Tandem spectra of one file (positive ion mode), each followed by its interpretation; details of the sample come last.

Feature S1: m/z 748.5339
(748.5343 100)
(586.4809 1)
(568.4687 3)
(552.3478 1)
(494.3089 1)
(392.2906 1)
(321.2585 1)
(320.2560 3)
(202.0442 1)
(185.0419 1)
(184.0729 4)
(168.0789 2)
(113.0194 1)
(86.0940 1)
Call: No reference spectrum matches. No confident formula. Losses from the precursor: C6H10O5 to 586.4809, C6H12O6 to 568.4687. Observed at 9.2 min.

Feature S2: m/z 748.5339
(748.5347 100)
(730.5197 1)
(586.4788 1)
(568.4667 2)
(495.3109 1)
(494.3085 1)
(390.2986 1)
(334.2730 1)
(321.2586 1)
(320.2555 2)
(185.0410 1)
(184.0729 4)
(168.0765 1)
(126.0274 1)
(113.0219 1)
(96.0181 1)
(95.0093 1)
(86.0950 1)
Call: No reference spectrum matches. No confident formula. Losses from the precursor: H2O to 730.5197, C6H10O5 to 586.4788, C6H12O6 to 568.4667. Low-mass fragments fit 96.0181 C3H2N3O+. Observed at 9.2 min.

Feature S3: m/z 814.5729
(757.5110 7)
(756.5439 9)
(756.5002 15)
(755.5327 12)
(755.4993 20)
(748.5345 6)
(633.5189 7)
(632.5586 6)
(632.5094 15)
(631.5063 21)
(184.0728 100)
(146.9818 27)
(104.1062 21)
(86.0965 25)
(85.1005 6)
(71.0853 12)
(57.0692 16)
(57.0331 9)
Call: Best ion formula, uncertain: C46H82NNaO7P+. Likely class: Glycerophospholipids. Confidence 0.84. Observed at 9.2 min.
Peaks:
- 57.0331: C3H5O+
- 57.0692: C4H9+
- 71.0853: C5H11+
- 85.1005: C6H13+
- 86.0965: C5H12N+
- 104.1062: C5H14NO+
- 146.9818: C2H5NaO4P+
- 632.5094: C37H72NNaO3P+ (C9H10O4 lost)
- 755.4993: C43H73NaO7P+ (C3H9N lost)
- 756.5002: C43H74NaO7P+•
- 757.5110: C43H75NaO7P+ (C3H7N lost)

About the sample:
Sample origin: Tunicata
Instrument: 6545 Q-TOF LC/MS
Preparation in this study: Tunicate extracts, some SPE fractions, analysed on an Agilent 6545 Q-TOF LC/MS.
Method: Agilent 6545 Q-TOF LC/MS
Material: tunicate
Study: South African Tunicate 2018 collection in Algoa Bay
